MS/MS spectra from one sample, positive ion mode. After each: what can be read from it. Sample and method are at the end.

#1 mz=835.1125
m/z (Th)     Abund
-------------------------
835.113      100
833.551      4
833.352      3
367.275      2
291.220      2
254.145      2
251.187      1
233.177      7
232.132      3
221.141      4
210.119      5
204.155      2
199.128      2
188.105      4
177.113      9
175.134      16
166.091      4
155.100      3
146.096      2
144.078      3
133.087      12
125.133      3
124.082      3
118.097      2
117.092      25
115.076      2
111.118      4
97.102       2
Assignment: By mass alone: 125.133 C9H17+, 111.118 C8H15+, 97.102 C7H13+. RT = 1259 s

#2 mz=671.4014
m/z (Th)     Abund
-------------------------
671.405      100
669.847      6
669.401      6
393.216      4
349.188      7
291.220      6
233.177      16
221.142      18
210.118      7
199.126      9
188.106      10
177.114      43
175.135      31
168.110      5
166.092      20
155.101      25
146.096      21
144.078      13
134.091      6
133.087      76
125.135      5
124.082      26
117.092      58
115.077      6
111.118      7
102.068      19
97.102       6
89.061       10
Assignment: By mass alone: 111.118 C8H15+, 97.102 C7H13+, 89.061 C4H9O2+. RT = 1265 s

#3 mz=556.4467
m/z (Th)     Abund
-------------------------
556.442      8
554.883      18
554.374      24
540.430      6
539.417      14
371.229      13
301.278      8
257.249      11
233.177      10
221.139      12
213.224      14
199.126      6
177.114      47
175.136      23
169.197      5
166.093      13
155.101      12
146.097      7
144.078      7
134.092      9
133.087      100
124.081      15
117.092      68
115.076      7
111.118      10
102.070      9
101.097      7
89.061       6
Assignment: [M+NH4]+ of C28H58O9; a weak lead is Octaethylene glycol monododecyl ether, CCCCCCCCCCCCOCCOCCOCCOCCOCCOCCOCCOCCO or something close to it. Confidence 0.66. RT = 1272 s.
Peak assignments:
m/z 556.442 C28H62NO9+ precursor
m/z 539.417 C28H59O9+ loss of NH3
m/z 371.229 C16H35O9+
m/z 301.278 C18H37O3+
m/z 257.249 C16H33O2+
m/z 213.224 C14H29O+
m/z 175.136 C9H19O3+
m/z 169.197 C12H25+
m/z 117.092 C6H13O2+
m/z 115.076 C6H11O2+
m/z 111.118 C8H15+
m/z 101.097 C6H13O+
m/z 89.061 C4H9O2+
Candidates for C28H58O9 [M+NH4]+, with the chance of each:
Octaethylene glycol monododecyl ether, CCCCCCCCCCCCOCCOCCOCCOCCOCCOCCOCCOCCO 0.66
CCCCCCCCCCCOCC(C)OCCOCCOCCOCCOCCOCCOCCO 0.04
other 0.30

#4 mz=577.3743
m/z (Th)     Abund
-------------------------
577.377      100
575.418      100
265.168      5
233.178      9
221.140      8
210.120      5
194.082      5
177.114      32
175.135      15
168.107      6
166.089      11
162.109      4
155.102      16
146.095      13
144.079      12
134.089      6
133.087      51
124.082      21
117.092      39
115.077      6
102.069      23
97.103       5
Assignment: Ion formula C28H58KO9+; adduct and structure open. Likely class: Organooxygen compounds. Another ion of the same compound would help confirm this. Confidence 0.98. RT = 1273 s.
Peak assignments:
m/z 577.377 C28H58KO9+ precursor
m/z 265.168 C12H25O6+
m/z 175.135 C9H19O3+
m/z 117.092 C6H13O2+
m/z 115.077 C6H11O2+
m/z 97.103 C7H13+

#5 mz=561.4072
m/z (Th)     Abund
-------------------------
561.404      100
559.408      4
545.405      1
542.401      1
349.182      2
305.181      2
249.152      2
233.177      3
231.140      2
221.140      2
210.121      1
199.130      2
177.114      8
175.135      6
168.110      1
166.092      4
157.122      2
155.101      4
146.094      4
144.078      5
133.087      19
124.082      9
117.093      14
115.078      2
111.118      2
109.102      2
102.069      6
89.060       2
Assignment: [M+Na]+ of C28H58O9; a weak lead is Octaethylene glycol monododecyl ether, CCCCCCCCCCCCOCCOCCOCCOCCOCCOCCOCCOCCO or something close to it. Confidence 0.51. RT = 1278 s.
Peak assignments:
m/z 561.404 C28H58NaO9+ precursor
m/z 249.152 C15H21O3+
m/z 175.135 C9H19O3+
m/z 157.122 C9H17O2+
m/z 117.093 C6H13O2+
m/z 115.078 C6H11O2+
m/z 111.118 C8H15+
m/z 109.102 C8H13+
m/z 89.060 C4H9O2+
Candidates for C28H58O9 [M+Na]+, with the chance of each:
Octaethylene glycol monododecyl ether, CCCCCCCCCCCCOCCOCCOCCOCCOCCOCCOCCOCCO 0.51
other 0.49

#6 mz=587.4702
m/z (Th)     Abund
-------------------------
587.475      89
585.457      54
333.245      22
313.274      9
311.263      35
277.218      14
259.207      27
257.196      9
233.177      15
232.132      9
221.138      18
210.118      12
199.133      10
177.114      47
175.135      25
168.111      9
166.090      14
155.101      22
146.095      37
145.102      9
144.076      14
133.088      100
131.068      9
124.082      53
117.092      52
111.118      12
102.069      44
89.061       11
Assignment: Best ion formula, uncertain: C37H63O5+. RT = 1279 s.
Peak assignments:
m/z 587.475 C37H63O5+ precursor
m/z 333.245 C21H33O3+
m/z 313.274 C19H37O3+
m/z 311.263 C19H35O3+
m/z 277.218 C18H29O2+
m/z 259.207 C18H27O+
m/z 175.135 C9H19O3+
m/z 145.102 C11H13+
m/z 117.092 C6H13O2+
m/z 111.118 C8H15+

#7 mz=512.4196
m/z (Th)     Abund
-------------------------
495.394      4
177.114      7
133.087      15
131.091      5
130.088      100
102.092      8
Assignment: Best ion formula, uncertain: C26H58NO8+. Confidence 0.53. RT = 1284 s.
Peak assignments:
m/z 495.394 C26H55O8+ loss of NH3

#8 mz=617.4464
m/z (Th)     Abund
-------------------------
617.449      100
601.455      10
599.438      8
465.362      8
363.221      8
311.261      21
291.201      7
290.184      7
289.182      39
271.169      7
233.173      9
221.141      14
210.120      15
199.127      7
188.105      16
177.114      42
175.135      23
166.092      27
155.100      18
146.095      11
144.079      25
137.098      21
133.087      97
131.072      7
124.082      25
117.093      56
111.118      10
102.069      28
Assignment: By mass alone: 111.118 C8H15+. RT = 1292 s

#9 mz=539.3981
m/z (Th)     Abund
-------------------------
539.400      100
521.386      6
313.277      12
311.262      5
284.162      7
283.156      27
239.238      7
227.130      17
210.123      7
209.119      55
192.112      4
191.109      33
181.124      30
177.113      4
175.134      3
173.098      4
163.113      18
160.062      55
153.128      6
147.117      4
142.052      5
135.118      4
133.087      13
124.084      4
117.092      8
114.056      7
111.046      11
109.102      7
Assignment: Neutral losses: H2O to 521.386. By mass alone: 114.056 C5H8NO2+, 109.102 C8H13+. Tentative formulas, best first: C32H51N4O3+ (93% of fragment height). RT = 1302 s

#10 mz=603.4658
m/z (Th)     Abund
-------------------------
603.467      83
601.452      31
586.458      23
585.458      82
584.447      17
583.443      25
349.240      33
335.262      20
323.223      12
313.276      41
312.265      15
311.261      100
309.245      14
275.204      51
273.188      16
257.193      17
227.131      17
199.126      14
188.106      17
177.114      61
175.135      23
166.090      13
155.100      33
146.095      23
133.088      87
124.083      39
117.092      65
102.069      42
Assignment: Best ion formula, uncertain: C37H63O6+. Another ion of the same compound would help confirm this. Confidence 0.67. RT = 1305 s.
Peak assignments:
m/z 603.467 C37H63O6+ precursor
m/z 585.458 C37H61O5+ loss of H2O
m/z 349.240 C21H33O4+
m/z 335.262 C21H35O3+
m/z 323.223 C19H31O4+
m/z 313.276 C19H37O3+
m/z 311.261 C19H35O3+
m/z 309.245 C19H33O3+
m/z 275.204 C18H27O2+
m/z 273.188 C18H25O2+
m/z 257.193 C18H25O+
m/z 227.131 C12H19O4+
m/z 175.135 C9H19O3+
m/z 117.092 C6H13O2+

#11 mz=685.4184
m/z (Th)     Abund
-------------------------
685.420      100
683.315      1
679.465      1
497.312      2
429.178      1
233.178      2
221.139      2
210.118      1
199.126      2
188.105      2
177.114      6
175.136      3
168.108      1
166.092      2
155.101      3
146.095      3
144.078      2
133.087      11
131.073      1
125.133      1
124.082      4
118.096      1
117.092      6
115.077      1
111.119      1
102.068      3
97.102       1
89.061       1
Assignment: By mass alone: 125.133 C9H17+, 111.119 C8H15+, 97.102 C7H13+, 89.061 C4H9O2+. RT = 1307 s

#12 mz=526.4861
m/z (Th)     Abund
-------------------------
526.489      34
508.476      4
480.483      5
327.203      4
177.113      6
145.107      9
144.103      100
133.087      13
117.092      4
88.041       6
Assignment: Best ion formula, uncertain: C32H64NO4+. Confidence 0.65. RT = 1310 s.
Peak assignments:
m/z 526.489 C32H64NO4+ precursor
m/z 508.476 C32H62NO3+ loss of H2O
m/z 480.483 C31H62NO2+ loss of CH2O2
m/z 144.103 C7H14NO2+
m/z 117.092 C6H13O2+
m/z 88.041 C3H6NO2+

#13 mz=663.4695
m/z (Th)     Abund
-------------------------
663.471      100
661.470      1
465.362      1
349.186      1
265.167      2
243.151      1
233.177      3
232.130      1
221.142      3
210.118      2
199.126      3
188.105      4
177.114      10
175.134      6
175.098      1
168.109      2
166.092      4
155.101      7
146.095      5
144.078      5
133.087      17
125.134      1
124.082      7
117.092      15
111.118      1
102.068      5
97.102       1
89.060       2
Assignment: Best ion formula, uncertain: C33H68NaO11+. Confidence 0.50. RT = 1311 s.
Peak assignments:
m/z 663.471 C33H68NaO11+ precursor
m/z 265.167 C12H25O6+
m/z 175.134 C9H19O3+
m/z 175.098 C8H15O4+
m/z 125.134 C9H17+
m/z 117.092 C6H13O2+
m/z 111.118 C8H15+
m/z 97.102 C7H13+
m/z 89.060 C4H9O2+

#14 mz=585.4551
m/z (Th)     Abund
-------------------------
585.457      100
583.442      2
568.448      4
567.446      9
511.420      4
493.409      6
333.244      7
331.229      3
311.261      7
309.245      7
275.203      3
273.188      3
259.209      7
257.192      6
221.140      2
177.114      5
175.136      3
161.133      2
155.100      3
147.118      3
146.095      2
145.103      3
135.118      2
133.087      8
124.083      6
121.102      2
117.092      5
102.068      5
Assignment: Best ion formula, uncertain: C37H61O5+. Confidence 0.75. RT = 1316 s.
Peak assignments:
m/z 585.457 C37H61O5+ precursor
m/z 567.446 C37H59O4+ loss of H2O
m/z 511.420 C34H55O3+ loss of C3H6O2
m/z 493.409 C34H53O2+ loss of C3H8O3
m/z 333.244 C21H33O3+
m/z 331.229 C21H31O3+
m/z 311.261 C19H35O3+
m/z 309.245 C19H33O3+
m/z 275.203 C18H27O2+
m/z 273.188 C18H25O2+
m/z 259.209 C18H27O+
m/z 257.192 C18H25O+
m/z 175.136 C9H19O3+
m/z 161.133 C12H17+
m/z 147.118 C11H15+
m/z 145.103 C11H13+
m/z 135.118 C10H15+
m/z 121.102 C9H13+
m/z 117.092 C6H13O2+

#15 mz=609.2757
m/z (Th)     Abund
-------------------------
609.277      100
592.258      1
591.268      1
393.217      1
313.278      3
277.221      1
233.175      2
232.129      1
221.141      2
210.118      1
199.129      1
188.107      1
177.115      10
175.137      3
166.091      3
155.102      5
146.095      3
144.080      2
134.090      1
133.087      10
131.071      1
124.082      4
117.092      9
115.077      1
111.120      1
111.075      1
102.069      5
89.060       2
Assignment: Neutral losses: H2O to 591.268. By mass alone: 89.060 C4H9O2+. Possible markers: 89.060 (polyethylene glycol unit). RT = 1322 s

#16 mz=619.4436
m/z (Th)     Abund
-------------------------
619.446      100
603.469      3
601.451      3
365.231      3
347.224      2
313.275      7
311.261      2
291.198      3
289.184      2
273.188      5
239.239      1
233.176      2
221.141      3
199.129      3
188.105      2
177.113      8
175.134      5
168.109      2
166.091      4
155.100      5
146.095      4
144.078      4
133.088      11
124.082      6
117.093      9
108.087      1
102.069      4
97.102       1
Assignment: C31H64NaO10+; most likely C31H64O10 as [M+Na]+. No structure assigned. Confidence 0.89. RT = 1328 s.
Peak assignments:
m/z 313.275 C19H37O3+
m/z 289.184 C18H25O3+
m/z 273.188 C18H25O2+
m/z 239.239 C16H31O+
m/z 175.134 C9H19O3+
m/z 117.093 C6H13O2+
m/z 97.102 C7H13+

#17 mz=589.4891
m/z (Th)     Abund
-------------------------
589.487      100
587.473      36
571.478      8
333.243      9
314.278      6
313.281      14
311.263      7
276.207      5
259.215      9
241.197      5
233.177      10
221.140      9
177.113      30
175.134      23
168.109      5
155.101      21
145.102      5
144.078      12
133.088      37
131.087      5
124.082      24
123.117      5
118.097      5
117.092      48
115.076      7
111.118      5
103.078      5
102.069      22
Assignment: C37H65O5+; most likely C37H64O5 as [M+H]+. No structure assigned. Likely class: Glycerolipids. A better scan would help confirm this. Confidence 0.91. RT = 1343 s.
Peak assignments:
m/z 589.487 C37H65O5+ precursor
m/z 571.478 C37H63O4+ loss of H2O
m/z 333.243 C21H33O3+
m/z 311.263 C19H35O3+
m/z 241.197 C18H25+
m/z 175.134 C9H19O3+
m/z 145.102 C11H13+
m/z 131.087 C10H11+
m/z 123.117 C9H15+
m/z 117.092 C6H13O2+
m/z 115.076 C6H11O2+
m/z 111.118 C8H15+

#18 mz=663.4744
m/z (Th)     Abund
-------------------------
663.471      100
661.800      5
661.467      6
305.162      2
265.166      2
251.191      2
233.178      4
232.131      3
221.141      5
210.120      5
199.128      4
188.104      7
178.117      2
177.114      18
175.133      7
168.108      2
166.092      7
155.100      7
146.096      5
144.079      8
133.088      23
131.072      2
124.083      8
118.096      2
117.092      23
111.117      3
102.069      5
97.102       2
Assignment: Best ion formula, uncertain: C33H68NaO11+. Confidence 0.50. RT = 1347 s.
Peak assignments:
m/z 663.471 C33H68NaO11+ precursor
m/z 265.166 C12H25O6+
m/z 175.133 C9H19O3+
m/z 131.072 C6H11O3+
m/z 117.092 C6H13O2+
m/z 111.117 C8H15+
m/z 97.102 C7H13+

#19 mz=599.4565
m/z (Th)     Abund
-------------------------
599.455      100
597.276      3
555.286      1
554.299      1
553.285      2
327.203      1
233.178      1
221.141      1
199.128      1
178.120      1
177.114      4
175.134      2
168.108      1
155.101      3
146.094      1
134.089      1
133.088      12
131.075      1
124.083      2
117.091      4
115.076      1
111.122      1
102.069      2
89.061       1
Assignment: [M+Na]+ of C32H64O8; a weak lead is CC(O)CCCCCCCCCCCCCCCCCCCCCC(O)CCOC1OC(CO)C(O)C(O)C1O or something close to it. Likely class: Fatty Acyls. Another ion of the same compound would help confirm this. Confidence 0.55. RT = 1353 s.
Peak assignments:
m/z 599.455 C32H64NaO8+ precursor
m/z 327.203 C14H31O8+
m/z 175.134 C9H19O3+
m/z 117.091 C6H13O2+
m/z 115.076 C6H11O2+

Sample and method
Species: Nostoc calcicola
Acquired on: impact
Fraction: BB4
Dataset: Fractionation of strain 142 and 5
Repository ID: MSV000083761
